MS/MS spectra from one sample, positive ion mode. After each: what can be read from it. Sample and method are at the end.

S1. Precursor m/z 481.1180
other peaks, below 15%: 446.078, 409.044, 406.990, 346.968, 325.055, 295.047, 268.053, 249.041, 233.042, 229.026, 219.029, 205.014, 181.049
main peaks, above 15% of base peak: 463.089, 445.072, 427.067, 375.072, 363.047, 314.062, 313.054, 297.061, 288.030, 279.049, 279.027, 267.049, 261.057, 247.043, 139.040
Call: Likely metal adduct ion. Confidence 0.56. Retention time: 0.5 min.

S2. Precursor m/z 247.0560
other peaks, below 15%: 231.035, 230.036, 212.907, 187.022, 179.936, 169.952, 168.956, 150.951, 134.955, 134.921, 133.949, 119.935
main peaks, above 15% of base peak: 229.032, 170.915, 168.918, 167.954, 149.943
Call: Reads as iron adduct ion (FeC8H19N2OS+). Confidence 0.73. Retention time: 0.7 min.

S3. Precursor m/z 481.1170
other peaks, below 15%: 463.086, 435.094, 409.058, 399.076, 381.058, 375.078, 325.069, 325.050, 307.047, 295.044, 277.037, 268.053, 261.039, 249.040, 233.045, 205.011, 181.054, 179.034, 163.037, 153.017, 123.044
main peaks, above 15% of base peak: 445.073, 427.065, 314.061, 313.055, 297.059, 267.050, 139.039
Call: Likely metal adduct ion. Confidence 0.57. Retention time: 1.6 min.

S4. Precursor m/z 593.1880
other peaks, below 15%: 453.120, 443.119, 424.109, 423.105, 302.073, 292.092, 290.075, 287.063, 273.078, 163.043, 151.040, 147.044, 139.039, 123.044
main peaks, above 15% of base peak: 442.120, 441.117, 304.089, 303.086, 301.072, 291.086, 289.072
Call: Ion formula probably C28H33O14+. Confidence 0.65. Retention time: 3.5 min.
Peaks:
  453.120: C17H25O14+ (loss of C11H8)
  441.117: C23H21O9+ (loss of C5H12O5)
  303.086: C16H15O6+
  301.072: C16H13O6+
  291.086: C15H15O6+
  289.072: C15H13O6+
  273.078: C15H13O5+
  151.040: C8H7O3+
  147.044: C9H7O2+
  139.039: C7H7O3+
  123.044: C7H7O2+

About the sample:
Species: Camellia sinensis
Study design: Interlaboratory comparison of untargeted mass spectrometry data on green tea samples. Tea samples were each analysed in triplicate to assess sources of variability between labs and instruments.
Sample: material: green tea
Title: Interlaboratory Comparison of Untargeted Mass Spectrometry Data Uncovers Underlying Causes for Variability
